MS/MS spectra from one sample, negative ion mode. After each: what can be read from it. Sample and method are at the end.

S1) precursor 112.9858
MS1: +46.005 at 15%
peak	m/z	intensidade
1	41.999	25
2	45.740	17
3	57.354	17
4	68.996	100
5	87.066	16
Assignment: Tentatively Trifluoroacetic acid, O=C(O)C(F)(F)F (C2HF3O2, [M-H]-). Likely class: Carboxylic acids and derivatives. Retention time: 414 s. CE 77.
Annotated peaks: 68.996: CF3- loss of CO2
Structure candidates for C2HF3O2 [M-H]-, most likely first: Trifluoroacetic acid, O=C(O)C(F)(F)F 0.50; 2,2-difluoro-2-hydroxyacetyl fluoride, O=C(F)C(O)(F)F 0.11; 3,3,4-trifluorodioxetane, FC1OOC1(F)F 0.05; not listed 0.34

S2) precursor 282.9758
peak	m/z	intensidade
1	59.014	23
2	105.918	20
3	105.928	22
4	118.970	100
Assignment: Likely inorganic or metal-containing ion. Retention time: 530 s. CE 77.

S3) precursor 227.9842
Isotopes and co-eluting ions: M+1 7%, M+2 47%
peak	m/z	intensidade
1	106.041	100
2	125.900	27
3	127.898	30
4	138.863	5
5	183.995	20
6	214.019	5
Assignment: Neutral losses: CO2 to 183.995. No confident formula. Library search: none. Retention time: 246 s. CE 77.

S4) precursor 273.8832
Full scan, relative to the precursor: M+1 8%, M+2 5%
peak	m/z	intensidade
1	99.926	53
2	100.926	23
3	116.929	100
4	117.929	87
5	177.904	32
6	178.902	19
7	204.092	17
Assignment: Likely inorganic or metal-containing ion. Retention time: 1048 s. CE 77.

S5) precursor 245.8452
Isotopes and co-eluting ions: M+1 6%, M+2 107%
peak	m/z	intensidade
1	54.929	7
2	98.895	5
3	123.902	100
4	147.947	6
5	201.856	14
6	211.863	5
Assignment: Likely inorganic or metal-containing ion. Retention time: 113 s. CE 77.

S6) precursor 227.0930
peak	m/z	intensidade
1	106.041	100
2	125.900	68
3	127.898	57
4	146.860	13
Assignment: Best ion formula, uncertain: C11H15O5-. Much of the strong signal is not assigned to this ion. The spectrum may be mixed. Retention time: 130 s. CE 77.

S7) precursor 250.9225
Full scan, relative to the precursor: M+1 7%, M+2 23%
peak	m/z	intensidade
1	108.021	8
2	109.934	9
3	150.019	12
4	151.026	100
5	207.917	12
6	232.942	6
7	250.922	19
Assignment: Neutral losses: HNCO to 207.917. No confident formula. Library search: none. Retention time: 218 s. CE 77.

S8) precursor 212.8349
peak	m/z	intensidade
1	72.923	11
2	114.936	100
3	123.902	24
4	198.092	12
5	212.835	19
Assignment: Likely inorganic or metal-containing ion. Retention time: 933 s. CE 77.

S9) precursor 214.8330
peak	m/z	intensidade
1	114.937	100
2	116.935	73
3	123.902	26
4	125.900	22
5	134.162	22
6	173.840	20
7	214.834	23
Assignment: Likely inorganic or metal-containing ion. Retention time: 1067 s. CE 77.

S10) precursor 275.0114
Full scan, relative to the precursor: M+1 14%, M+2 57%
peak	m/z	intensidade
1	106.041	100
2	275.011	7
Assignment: Formula candidates: C9H9Cl2N4O2- (score 0.33, explains 77%). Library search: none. Retention time: 84 s. CE 77.

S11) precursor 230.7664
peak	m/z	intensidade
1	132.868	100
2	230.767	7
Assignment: Likely inorganic or metal-containing ion. Retention time: 280 s. CE 77.

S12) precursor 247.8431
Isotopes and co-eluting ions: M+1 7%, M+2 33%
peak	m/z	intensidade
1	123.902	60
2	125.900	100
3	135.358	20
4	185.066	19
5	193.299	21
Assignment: Likely inorganic or metal-containing ion. A better scan would help confirm this. Retention time: 506 s. CE 77.

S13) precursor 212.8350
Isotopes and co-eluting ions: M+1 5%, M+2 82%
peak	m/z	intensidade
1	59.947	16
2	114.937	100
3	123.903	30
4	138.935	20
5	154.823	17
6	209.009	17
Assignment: Likely inorganic or metal-containing ion. Retention time: 987 s. CE 77.

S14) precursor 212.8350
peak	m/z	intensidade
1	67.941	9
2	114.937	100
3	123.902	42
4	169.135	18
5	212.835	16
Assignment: Likely inorganic or metal-containing ion. The spectrum may be mixed. Retention time: 409 s. CE 77.

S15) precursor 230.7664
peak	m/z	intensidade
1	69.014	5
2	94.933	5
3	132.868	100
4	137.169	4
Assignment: Likely inorganic or metal-containing ion. Retention time: 396 s. CE 77.

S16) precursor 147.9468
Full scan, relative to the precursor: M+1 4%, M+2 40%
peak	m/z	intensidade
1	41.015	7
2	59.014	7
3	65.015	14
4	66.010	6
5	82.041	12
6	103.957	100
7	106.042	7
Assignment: Likely inorganic or metal-containing ion. Retention time: 83 s. CE 77.

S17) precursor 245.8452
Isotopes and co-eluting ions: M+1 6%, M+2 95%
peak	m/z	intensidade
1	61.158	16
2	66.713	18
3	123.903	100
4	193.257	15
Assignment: Likely inorganic or metal-containing ion. A better scan would help confirm this. Retention time: 495 s. CE 77.

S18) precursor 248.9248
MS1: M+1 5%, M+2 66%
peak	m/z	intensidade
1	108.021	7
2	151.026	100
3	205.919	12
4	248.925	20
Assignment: Neutral losses: HNCO to 205.919. No confident formula. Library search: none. Retention time: 226 s. CE 77.

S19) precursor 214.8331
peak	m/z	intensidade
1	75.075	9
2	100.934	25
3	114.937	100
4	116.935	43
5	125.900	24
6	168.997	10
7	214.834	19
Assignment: Likely inorganic or metal-containing ion. Retention time: 778 s. CE 77.

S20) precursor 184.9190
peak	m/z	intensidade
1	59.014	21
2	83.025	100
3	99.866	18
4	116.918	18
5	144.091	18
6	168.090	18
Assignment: No confident formula. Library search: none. Retention time: 502 s. CE 77.

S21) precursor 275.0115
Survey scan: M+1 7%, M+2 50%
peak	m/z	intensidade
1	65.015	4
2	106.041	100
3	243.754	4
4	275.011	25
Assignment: Formula candidates: C9H9Cl2N4O2- (score 0.08, explains 65%). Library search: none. Retention time: 243 s. CE 77.

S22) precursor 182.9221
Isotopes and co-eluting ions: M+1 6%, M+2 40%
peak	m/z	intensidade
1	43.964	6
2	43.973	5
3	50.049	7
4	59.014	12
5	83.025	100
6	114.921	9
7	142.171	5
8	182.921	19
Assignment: No confident formula. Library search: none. Retention time: 398 s. CE 77.

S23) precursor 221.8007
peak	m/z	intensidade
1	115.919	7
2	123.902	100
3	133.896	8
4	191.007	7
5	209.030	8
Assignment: Likely inorganic or metal-containing ion. Retention time: 1027 s. CE 77.

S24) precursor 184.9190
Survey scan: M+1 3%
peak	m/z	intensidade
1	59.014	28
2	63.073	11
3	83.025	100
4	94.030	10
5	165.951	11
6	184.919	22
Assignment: No confident formula. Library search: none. Retention time: 351 s. CE 77.

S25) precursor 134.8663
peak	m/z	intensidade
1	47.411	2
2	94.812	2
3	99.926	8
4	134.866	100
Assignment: Likely inorganic or metal-containing ion. A better scan would help confirm this. The spectrum may be mixed. Retention time: 859 s. CE 77.

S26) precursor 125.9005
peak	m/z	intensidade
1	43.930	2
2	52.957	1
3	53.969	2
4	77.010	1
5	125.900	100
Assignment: Likely inorganic or metal-containing ion. Retention time: 839 s. CE 77.

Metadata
Acquired on: Thermo Orbitrap Exploris 240
Run type: pooled QC
Run details: material: Bacterial cells
Project: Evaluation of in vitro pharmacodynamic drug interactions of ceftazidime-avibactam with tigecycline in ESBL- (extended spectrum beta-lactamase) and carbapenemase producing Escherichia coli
